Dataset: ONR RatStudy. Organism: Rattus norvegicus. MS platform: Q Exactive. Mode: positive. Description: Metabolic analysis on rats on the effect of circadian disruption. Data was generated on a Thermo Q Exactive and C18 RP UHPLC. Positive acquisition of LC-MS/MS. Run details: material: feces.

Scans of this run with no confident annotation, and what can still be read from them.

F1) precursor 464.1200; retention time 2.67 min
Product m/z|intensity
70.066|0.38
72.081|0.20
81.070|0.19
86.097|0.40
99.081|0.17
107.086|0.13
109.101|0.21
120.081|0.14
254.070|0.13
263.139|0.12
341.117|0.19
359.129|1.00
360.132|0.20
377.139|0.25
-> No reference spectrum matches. Formula: undetermined. Small ions: 120.081 C8H10N+, 109.101 C8H13+, 107.086 C8H11+, 86.097 C5H12N+, 81.070 C6H9+, 72.081 C4H10N+, 70.066 C4H8N+.

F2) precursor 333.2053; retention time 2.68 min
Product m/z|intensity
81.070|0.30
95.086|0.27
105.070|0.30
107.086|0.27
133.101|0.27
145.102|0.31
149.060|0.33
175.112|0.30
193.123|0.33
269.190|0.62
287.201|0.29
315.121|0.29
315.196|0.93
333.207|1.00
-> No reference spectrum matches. Formula: undetermined. Neutral losses: H2O to 315.196, CH2O2 to 287.201, CH2O2 + H2O to 269.190. Small ions: 145.102 C11H13+, 133.101 C10H13+, 107.086 C8H11+, 105.070 C8H9+, 95.086 C7H11+, 81.070 C6H9+.

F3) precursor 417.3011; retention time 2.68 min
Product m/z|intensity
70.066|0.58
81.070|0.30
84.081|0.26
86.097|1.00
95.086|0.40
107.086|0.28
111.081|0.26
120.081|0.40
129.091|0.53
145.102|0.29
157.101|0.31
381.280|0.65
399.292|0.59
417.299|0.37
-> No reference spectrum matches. Formula: undetermined. Neutral losses: H2O to 399.292, 2 H2O to 381.280. Small ions: 157.101 C12H13+, 145.102 C11H13+, 120.081 C8H10N+, 107.086 C8H11+, 95.086 C7H11+, 86.097 C5H12N+, 84.081 C5H10N+, 81.070 C6H9+, 70.066 C4H8N+.

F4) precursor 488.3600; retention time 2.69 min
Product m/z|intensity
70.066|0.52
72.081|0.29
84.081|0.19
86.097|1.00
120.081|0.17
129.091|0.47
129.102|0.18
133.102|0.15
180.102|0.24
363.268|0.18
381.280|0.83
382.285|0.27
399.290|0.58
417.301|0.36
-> Ion formula probably C26H50NO7+. A better scan would help confirm this. Confidence 0.74.
Fragment ions: 129.091 C7H13O2+; 133.102 C10H13+; 180.102 C10H14NO2+; 399.290 C26H39O3+; 417.301 C26H41O4+

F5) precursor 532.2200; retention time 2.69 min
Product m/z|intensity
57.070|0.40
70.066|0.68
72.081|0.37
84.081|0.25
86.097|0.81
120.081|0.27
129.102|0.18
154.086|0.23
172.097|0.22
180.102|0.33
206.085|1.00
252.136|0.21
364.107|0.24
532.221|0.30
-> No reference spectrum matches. Formula: undetermined. Small ions: 120.081 C8H10N+, 86.097 C5H12N+, 84.081 C5H10N+, 72.081 C4H10N+, 70.066 C4H8N+, 57.070 C4H9+.

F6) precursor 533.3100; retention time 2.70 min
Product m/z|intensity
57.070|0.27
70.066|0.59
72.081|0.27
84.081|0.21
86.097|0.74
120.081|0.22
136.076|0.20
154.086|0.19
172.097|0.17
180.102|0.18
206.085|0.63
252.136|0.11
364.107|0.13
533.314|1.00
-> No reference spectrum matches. Formula: undetermined. Small ions: 120.081 C8H10N+, 86.097 C5H12N+, 84.081 C5H10N+, 72.081 C4H10N+, 70.066 C4H8N+, 57.070 C4H9+.

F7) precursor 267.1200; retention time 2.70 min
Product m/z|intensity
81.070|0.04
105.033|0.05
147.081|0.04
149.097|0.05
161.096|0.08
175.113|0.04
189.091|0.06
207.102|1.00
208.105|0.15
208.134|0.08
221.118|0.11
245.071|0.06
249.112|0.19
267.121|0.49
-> Ion formula probably C12H20NaO5+. A better scan would help confirm this. Confidence 0.79.
Fragment ions: 105.033 C7H5O+; 147.081 C10H11O+; 149.097 C10H13O+; 161.096 C11H13O+; 189.091 C12H13O2+; 207.102 C12H15O3+; 267.121 C12H20NaO5+ precursor

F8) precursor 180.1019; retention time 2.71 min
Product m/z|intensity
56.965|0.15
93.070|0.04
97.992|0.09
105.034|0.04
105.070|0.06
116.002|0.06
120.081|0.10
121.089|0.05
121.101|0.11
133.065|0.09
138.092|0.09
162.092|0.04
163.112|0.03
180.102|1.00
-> The ion is C10H14NO2+. Confidence 0.99.
Fragment ions: 93.070 C7H9+; 105.034 C7H5O+; 105.070 C8H9+; 120.081 C8H10N+; 133.065 C9H9O+; 138.092 C8H12NO+; 162.092 C10H12NO+; 180.102 C10H14NO2+ precursor

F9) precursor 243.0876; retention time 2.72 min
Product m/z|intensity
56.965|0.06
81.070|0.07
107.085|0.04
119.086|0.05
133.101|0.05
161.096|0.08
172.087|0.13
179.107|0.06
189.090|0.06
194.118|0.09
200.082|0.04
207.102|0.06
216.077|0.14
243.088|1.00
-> Tentatively lumichrome, Cc1cc2nc3[nH]c(=O)[nH]c(=O)c3nc2cc1C (C12H10N4O2, [M+H]+).

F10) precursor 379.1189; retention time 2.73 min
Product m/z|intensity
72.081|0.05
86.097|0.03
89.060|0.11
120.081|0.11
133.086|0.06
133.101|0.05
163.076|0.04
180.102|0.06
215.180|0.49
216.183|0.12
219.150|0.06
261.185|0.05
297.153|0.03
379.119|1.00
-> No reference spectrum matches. Formula: undetermined. Small ions: 133.101 C10H13+, 120.081 C8H10N+, 89.060 C4H9O2+, 86.097 C5H12N+, 72.081 C4H10N+.

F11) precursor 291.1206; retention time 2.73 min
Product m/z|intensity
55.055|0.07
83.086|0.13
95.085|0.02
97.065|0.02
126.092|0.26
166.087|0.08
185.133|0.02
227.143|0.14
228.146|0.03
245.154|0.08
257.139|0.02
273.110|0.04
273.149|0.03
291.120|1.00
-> Likely formula C14H20O5 ([M+Na]+, ion C14H20NaO5+).

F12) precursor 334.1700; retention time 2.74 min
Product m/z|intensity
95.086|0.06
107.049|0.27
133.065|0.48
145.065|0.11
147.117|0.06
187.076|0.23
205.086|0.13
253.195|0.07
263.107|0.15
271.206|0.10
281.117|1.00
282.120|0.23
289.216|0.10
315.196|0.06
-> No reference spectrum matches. Formula: undetermined. Small ions: 147.117 C11H15+, 95.086 C7H11+.

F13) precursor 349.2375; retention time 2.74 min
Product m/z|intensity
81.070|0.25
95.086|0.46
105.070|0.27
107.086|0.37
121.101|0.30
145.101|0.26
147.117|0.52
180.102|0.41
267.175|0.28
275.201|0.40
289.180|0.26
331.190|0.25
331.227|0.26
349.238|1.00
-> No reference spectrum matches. Formula: undetermined. Neutral losses: H2O to 331.227. Small ions: 147.117 C11H15+, 145.101 C11H13+, 107.086 C8H11+, 105.070 C8H9+, 95.086 C7H11+, 81.070 C6H9+.

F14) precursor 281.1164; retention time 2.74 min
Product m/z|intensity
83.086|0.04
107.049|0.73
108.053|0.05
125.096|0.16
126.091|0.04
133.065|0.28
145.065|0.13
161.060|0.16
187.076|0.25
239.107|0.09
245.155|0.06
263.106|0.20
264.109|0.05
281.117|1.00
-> The ion is C18H17O3+. Confidence 1.00.
Fragment ions: 83.086 C6H11+; 107.049 C7H7O+; 133.065 C9H9O+; 145.065 C10H9O+; 161.060 C10H9O2+; 187.076 C12H11O2+; 239.107 C16H15O2+; 263.106 C18H15O2+; 281.117 C18H17O3+ precursor
Ranked candidates: Enterolactone, O=C1OCC(Cc2cccc(O)c2)C1Cc1cccc(O)c1 as [M+H-H2O]+ (0.24); O=CC(=Cc1ccc(O)cc1)CC=Cc1ccc(O)cc1 as [M+H]+ (0.09); something else (0.67)

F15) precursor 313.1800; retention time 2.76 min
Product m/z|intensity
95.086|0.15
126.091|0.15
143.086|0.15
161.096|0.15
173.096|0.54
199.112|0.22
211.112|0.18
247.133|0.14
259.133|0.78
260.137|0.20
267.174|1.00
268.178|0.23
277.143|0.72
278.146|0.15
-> Ion formula probably C20H25O3+. Confidence 0.70.
Fragment ions: 95.086 C7H11+; 143.086 C11H11+; 161.096 C11H13O+; 173.096 C12H13O+; 199.112 C14H15O+; 211.112 C15H15O+; 247.133 C15H19O3+; 259.133 C16H19O3+; 267.174 C19H23O+

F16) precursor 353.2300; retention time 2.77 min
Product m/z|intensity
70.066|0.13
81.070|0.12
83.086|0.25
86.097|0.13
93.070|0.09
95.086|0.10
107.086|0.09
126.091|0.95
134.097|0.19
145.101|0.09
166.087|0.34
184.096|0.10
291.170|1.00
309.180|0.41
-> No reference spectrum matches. Formula: undetermined. Small ions: 145.101 C11H13+, 134.097 C9H12N+, 107.086 C8H11+, 95.086 C7H11+, 93.070 C7H9+, 86.097 C5H12N+, 83.086 C6H11+, 81.070 C6H9+, 70.066 C4H8N+.

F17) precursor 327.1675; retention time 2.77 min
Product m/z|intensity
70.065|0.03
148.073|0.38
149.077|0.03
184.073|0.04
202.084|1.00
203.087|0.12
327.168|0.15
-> Ion formula probably C17H24N2NaO3+. Confidence 0.69.
Fragment ions: 148.073 C7H11NNaO+; 184.073 C10H11NNaO+; 202.084 C10H13NNaO2+; 327.168 C17H24N2NaO3+ precursor

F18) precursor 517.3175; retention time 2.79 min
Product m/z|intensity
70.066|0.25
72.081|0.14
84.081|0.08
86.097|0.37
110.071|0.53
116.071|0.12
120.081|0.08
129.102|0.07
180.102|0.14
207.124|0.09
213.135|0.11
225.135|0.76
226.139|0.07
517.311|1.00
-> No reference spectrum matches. Ranked ion formulas (unconfirmed): C31H41N4O3+ (score 0.12, explains 93%). Small ions: 120.081 C8H10N+, 116.071 C5H10NO2+, 86.097 C5H12N+, 84.081 C5H10N+, 72.081 C4H10N+, 70.066 C4H8N+.

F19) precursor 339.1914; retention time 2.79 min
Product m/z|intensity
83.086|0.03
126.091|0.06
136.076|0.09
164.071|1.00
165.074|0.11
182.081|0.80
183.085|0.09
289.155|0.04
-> Ion formula probably C20H28NaO3+. Another ion of the same compound would help confirm this. Some main peaks are unassigned, so the spectrum may be mixed.

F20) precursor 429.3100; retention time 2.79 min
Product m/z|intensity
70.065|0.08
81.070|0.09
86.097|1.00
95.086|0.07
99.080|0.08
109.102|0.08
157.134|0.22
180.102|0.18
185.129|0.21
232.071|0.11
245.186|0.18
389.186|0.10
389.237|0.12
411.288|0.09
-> Likely formula C21H40N4O5 ([M+H]+, ion C21H41N4O5+). A better scan would help confirm this. Confidence 0.83.
Fragment ions: 70.065 C4H8N+; 81.070 C6H9+; 86.097 C5H12N+; 95.086 C7H11+; 99.080 C6H11O+; 109.102 C8H13+; 157.134 C8H17N2O+; 180.102 C10H14NO2+; 185.129 C9H17N2O2+; 245.186 C12H25N2O3+

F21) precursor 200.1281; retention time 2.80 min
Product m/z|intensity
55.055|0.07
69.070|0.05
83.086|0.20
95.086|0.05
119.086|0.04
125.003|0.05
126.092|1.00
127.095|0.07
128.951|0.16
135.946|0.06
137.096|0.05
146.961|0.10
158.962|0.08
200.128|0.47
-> Likely formula C10H17NO3 ([M+H]+, ion C10H18NO3+). Confidence 0.83.
Fragment ions: 55.055 C4H7+; 69.070 C5H9+; 83.086 C6H11+; 95.086 C7H11+; 126.092 C7H12NO+; 137.096 C9H13O+; 200.128 C10H18NO3+ precursor

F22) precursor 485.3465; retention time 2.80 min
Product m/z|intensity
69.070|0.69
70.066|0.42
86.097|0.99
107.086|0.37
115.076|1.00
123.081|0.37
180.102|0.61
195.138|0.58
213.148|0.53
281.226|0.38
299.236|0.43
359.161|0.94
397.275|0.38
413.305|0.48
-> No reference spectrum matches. Formula: undetermined. Small ions: 107.086 C8H11+, 86.097 C5H12N+, 70.066 C4H8N+, 69.070 C5H9+.

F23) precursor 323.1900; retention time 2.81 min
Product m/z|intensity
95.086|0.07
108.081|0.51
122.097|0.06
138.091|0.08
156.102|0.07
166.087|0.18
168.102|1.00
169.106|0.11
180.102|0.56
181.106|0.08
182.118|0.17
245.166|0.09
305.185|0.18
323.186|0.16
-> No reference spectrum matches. Formula: undetermined. Small ions: 122.097 C8H12N+, 108.081 C7H10N+, 95.086 C7H11+.

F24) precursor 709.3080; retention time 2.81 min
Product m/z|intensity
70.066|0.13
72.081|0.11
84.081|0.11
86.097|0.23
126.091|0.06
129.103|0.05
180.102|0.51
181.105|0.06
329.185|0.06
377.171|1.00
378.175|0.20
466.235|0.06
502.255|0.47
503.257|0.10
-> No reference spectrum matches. Formula: undetermined. Small ions: 86.097 C5H12N+, 84.081 C5H10N+, 72.081 C4H10N+, 70.066 C4H8N+.

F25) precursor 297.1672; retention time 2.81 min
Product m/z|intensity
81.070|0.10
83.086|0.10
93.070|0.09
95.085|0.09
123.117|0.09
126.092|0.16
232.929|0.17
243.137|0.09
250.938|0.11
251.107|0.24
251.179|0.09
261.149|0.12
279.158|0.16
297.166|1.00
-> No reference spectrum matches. Formula: undetermined. Neutral losses: H2O to 279.158, 3 H2O to 243.137. Small ions: 123.117 C9H15+, 95.085 C7H11+, 93.070 C7H9+, 83.086 C6H11+, 81.070 C6H9+.

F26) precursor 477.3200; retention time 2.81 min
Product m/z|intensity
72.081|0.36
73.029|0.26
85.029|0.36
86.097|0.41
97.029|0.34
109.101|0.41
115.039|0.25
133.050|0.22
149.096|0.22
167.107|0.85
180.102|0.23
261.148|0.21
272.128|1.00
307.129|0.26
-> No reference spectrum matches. Formula: undetermined. Small ions: 115.039 C5H7O3+, 109.101 C8H13+, 86.097 C5H12N+, 85.029 C4H5O2+, 73.029 C3H5O2+, 72.081 C4H10N+.

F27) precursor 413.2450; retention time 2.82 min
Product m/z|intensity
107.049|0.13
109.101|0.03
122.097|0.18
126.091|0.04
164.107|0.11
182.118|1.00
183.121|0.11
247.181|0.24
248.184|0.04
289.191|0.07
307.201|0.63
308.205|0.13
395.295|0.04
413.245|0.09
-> Ion formula probably C24H33N2O4+. Confidence 0.79.
Fragment ions: 107.049 C7H7O+; 122.097 C8H12N+; 164.107 C10H14NO+; 182.118 C10H16NO2+; 247.181 C15H23N2O+; 289.191 C17H25N2O2+; 307.201 C17H27N2O3+; 413.245 C24H33N2O4+ precursor

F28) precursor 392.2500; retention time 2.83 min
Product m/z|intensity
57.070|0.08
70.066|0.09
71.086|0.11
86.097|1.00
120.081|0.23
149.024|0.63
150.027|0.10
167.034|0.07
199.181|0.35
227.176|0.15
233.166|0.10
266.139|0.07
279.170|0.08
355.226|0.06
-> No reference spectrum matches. Formula: undetermined. Small ions: 120.081 C8H10N+, 86.097 C5H12N+, 71.086 C5H11+, 70.066 C4H8N+, 57.070 C4H9+.

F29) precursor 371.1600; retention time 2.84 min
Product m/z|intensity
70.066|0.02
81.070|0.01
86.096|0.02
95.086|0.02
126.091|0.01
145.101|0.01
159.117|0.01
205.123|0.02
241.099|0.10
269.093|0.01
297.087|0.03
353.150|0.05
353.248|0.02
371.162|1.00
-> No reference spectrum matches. Ranked ion formulas (unconfirmed): C20H23N2O5+ (score 0.83, explains 94%). If right, neutral C20H22N2O5, [M+H]+. If C20H23N2O5+: fragment formulas: 353.150 C20H21N2O4+, 297.087 C16H13N2O4+, 269.093 C15H13N2O3+, 241.099 C14H13N2O2+, 205.123 C13H17O2+, 159.117 C12H15+, 145.101 C11H13+, 126.091 C7H12NO+, 95.086 C7H11+, 86.096 C5H12N+, 81.070 C6H9+, 70.066 C4H8N+. Neutral losses: H2O to 353.150.
